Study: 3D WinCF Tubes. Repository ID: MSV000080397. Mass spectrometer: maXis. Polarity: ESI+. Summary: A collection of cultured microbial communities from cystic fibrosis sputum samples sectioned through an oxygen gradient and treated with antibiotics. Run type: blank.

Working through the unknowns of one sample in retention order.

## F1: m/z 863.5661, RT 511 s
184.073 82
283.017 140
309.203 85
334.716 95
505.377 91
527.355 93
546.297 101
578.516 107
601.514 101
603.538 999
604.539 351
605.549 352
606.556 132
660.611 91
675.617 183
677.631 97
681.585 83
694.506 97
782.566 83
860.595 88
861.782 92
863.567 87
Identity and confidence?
Ion formula probably C45H84O13P+.
Fragment ions: 309.203: C18H29O4+; 505.377: C31H54O3P+; 527.355: C29H51O8+; 603.538: C39H71O4+; 605.549: C39H73O4+; 863.567: C45H84O13P+ precursor

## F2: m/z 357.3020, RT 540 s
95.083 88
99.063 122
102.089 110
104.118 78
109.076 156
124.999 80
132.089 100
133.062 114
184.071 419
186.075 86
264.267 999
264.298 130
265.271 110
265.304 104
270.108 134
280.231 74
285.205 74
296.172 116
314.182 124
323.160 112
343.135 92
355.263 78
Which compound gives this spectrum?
No formula scored well. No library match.

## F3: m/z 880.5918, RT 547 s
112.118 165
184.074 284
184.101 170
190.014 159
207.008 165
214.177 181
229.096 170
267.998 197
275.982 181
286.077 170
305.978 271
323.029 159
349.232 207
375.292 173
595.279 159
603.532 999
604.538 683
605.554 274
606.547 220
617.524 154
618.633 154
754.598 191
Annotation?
Ion formula probably C45H87NO13P+.
Fragment ions: 229.096: C11H18O3P+; 267.998: C10H7NO6P+; 323.029: C14H12O7P+; 603.532: C39H71O4+

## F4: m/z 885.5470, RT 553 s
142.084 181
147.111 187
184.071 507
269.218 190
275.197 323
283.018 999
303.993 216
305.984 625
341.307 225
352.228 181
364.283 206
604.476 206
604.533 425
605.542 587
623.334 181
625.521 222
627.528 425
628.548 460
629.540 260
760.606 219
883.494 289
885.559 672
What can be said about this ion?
No formula scored well. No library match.

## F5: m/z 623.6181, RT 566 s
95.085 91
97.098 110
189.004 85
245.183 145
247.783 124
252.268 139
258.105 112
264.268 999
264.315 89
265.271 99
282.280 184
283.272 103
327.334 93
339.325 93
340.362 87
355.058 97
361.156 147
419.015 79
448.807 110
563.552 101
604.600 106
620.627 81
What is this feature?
A weak lead: Cer 40:1;O2, C40H79NO3, [M+H]+. What was isolated is the M+1 isotope of that ion.

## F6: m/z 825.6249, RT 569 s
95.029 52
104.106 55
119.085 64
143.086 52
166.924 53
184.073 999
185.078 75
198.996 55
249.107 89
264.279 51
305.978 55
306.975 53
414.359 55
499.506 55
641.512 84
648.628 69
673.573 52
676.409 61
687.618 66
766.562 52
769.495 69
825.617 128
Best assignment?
No formula scored well. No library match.

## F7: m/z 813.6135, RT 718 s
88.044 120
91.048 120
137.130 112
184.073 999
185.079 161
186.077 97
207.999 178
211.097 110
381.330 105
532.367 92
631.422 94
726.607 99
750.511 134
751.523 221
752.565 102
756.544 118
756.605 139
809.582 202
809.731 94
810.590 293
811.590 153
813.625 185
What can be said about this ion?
Ion formula probably C45H86N2O8P+.
Fragment ions: 207.999: C5H7NO6P+

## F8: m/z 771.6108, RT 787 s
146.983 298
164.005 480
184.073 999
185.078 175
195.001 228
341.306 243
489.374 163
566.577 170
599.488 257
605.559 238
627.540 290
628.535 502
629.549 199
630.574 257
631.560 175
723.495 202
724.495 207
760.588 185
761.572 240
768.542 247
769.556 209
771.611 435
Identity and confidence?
No formula scored well. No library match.
